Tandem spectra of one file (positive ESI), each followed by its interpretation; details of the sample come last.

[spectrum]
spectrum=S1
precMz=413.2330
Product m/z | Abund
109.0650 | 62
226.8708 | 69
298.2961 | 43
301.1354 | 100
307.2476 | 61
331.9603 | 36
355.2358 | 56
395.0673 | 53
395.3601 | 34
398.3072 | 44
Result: Tentative composition C25H33O5+. This scan alone may not settle the call. Observed at 35 s.

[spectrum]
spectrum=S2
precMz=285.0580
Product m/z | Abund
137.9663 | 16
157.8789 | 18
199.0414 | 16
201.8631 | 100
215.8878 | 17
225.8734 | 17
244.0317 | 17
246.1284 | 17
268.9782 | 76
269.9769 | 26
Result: Likely inorganic or metal-containing ion. (p = 0.65). Observed at 8 s.

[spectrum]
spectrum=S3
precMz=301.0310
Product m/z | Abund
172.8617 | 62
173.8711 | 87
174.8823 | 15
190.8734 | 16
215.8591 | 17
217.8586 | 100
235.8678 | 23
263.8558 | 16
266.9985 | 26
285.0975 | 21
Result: Likely inorganic or metal-containing ion. (p = 0.80). Observed at 7 s.

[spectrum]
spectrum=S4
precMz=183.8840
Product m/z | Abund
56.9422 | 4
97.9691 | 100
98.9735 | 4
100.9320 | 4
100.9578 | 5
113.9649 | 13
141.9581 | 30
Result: Likely inorganic or metal-containing ion. (p = 0.80). Observed at 49 s.

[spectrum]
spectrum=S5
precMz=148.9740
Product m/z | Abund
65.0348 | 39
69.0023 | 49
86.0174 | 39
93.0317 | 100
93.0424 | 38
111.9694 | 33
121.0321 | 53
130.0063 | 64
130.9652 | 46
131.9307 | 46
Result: No formula scored well. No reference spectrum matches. Observed at 10 s.

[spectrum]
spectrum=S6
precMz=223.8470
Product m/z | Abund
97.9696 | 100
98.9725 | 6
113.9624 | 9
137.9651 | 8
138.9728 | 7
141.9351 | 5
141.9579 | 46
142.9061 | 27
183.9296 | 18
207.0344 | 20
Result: Likely inorganic or metal-containing ion. (p = 0.80). Observed at 8 s.

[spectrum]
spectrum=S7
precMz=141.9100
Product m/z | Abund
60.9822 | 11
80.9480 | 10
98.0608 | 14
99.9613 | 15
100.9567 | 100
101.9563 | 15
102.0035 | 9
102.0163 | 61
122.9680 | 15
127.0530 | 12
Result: Likely inorganic or metal-containing ion. (p = 0.65). Observed at 62 s.

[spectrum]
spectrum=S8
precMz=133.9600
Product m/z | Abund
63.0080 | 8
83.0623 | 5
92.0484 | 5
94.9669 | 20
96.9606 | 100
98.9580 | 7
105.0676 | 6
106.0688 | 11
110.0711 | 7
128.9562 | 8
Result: Likely inorganic or metal-containing ion. (p = 0.80). Observed at 11 s.

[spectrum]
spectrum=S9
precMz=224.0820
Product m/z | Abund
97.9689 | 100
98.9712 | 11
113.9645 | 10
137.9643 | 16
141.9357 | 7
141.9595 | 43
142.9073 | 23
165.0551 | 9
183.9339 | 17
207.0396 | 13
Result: Likely inorganic or metal-containing ion. (p = 0.80). Observed at 12 s.

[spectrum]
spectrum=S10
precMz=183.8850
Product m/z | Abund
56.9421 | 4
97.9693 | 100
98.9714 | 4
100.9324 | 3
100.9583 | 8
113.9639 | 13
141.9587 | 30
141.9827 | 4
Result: Likely inorganic or metal-containing ion. (p = 0.80). Observed at 14 s.

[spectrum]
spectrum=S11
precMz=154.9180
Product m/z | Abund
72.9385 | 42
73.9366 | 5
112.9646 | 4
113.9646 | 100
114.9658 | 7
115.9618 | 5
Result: Likely inorganic or metal-containing ion. (p = 0.80). Observed at 15 s.

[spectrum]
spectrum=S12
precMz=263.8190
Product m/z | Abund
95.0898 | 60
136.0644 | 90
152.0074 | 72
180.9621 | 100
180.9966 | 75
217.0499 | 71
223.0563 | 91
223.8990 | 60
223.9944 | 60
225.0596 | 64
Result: Tentative composition C3BrKNO2S2+. Some main peaks are unassigned, so the spectrum may be mixed. Observed at 12 s.

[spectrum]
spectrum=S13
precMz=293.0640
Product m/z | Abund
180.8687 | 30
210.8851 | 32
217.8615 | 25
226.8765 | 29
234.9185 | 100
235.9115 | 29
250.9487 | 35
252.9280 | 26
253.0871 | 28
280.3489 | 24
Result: Likely inorganic or metal-containing ion. (p = 0.65). Observed at 48 s.

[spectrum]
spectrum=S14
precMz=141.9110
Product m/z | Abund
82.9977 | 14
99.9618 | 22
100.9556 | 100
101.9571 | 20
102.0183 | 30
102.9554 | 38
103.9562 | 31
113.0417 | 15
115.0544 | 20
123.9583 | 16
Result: Likely inorganic or metal-containing ion. (p = 0.80). Observed at 2 s.

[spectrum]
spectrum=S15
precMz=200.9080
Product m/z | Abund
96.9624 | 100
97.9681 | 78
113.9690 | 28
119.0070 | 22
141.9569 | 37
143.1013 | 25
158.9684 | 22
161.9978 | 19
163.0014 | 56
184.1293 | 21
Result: Likely inorganic or metal-containing ion. (p = 0.65). Observed at 51 s.

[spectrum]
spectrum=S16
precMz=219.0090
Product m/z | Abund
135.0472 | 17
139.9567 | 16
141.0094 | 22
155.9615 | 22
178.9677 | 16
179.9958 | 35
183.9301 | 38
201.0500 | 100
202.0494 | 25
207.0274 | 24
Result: No formula scored well. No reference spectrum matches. Observed at 54 s.

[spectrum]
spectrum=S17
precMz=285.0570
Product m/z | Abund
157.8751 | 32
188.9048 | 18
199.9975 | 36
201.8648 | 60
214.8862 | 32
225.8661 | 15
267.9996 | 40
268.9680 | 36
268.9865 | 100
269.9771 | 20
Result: Likely inorganic or metal-containing ion. (p = 0.65). Observed at 36 s.

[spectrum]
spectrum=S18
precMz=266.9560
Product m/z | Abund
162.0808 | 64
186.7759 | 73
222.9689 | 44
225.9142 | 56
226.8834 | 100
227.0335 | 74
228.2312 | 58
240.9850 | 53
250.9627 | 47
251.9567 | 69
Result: Likely inorganic or metal-containing ion. (p = 0.65). Observed at 48 s.

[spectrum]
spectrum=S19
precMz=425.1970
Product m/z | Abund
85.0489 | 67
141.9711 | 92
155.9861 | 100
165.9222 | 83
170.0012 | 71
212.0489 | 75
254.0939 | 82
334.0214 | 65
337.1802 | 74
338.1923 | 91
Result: Tentative composition C25H29O6+. This scan alone may not settle the call. Some main peaks are unassigned, so the spectrum may be mixed. Observed at 31 s.

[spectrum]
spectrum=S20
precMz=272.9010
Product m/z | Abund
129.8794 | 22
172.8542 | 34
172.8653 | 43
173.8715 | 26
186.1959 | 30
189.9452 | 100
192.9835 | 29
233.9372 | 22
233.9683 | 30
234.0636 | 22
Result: Tentative composition C6H3BrNaO6+. Some main peaks are unassigned, so the spectrum may be mixed. Observed at 20 s.

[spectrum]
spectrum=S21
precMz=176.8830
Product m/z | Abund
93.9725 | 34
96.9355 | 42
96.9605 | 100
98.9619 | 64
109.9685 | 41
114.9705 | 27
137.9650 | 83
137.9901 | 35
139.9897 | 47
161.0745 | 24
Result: Likely inorganic or metal-containing ion. (p = 0.65). Observed at 46 s.

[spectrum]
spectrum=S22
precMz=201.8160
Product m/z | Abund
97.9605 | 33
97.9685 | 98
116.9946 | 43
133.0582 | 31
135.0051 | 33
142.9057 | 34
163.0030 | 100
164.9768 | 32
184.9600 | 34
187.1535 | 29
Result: Likely inorganic or metal-containing ion. (p = 0.65). Observed at 46 s.

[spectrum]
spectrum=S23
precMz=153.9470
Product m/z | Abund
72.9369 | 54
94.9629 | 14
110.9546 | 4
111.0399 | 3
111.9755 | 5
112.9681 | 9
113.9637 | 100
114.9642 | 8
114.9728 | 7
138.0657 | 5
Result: Likely inorganic or metal-containing ion. (p = 0.80). Observed at 30 s.

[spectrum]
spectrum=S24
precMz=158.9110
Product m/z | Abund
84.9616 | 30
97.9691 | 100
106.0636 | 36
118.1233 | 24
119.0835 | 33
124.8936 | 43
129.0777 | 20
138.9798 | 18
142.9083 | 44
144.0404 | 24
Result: No formula scored well. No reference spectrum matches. Observed at 42 s.

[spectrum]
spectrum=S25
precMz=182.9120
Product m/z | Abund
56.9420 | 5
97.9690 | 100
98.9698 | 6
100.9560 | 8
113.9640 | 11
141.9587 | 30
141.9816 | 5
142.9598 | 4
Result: Likely inorganic or metal-containing ion. (p = 0.80). Observed at 58 s.

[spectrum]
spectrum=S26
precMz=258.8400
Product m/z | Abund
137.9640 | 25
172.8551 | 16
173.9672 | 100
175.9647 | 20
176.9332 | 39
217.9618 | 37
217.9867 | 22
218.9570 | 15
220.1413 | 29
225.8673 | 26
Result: Likely inorganic or metal-containing ion. (p = 0.65). Observed at 7 s.

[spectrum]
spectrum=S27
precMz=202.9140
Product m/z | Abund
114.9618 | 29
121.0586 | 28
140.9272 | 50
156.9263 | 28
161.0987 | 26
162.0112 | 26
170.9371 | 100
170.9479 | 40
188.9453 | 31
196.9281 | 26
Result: Likely inorganic or metal-containing ion. (p = 0.65). Observed at 22 s.

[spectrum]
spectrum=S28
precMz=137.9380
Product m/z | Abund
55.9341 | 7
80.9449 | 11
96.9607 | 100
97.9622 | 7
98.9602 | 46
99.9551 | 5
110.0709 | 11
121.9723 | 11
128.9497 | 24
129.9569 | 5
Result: Likely inorganic or metal-containing ion. (p = 0.80). Observed at 2 s.

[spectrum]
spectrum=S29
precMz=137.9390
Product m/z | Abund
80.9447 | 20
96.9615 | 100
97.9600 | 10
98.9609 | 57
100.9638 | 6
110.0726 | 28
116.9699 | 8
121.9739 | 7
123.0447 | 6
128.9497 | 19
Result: Likely inorganic or metal-containing ion. (p = 0.80). Observed at 62 s.

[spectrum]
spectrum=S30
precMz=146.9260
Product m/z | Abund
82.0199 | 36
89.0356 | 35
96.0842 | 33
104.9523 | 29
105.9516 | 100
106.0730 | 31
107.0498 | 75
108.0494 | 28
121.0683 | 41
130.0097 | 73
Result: No formula scored well. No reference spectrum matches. Observed at 18 s.

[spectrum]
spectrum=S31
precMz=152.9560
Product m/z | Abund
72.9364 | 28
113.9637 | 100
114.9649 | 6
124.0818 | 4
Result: Likely inorganic or metal-containing ion. (p = 0.80). Observed at 50 s.

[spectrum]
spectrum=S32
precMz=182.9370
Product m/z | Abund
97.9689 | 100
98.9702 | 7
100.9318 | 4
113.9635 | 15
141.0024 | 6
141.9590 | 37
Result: Likely inorganic or metal-containing ion. (p = 0.80). Observed at 22 s.

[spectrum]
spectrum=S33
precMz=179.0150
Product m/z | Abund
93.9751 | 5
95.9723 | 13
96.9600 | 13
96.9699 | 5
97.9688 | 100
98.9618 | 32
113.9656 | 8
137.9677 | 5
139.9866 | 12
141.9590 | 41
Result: Likely inorganic or metal-containing ion. (p = 0.80). Observed at 55 s.

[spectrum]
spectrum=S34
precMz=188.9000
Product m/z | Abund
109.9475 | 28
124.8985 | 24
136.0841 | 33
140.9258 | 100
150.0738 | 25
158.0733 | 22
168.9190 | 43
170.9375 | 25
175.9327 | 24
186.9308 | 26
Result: Likely inorganic or metal-containing ion. (p = 0.65). Observed at 28 s.

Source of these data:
MS platform: Xevo TQ MS
Study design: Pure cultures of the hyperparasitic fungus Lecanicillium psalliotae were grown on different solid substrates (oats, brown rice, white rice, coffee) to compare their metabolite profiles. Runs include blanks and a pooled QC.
Run details: run type: blank
Title: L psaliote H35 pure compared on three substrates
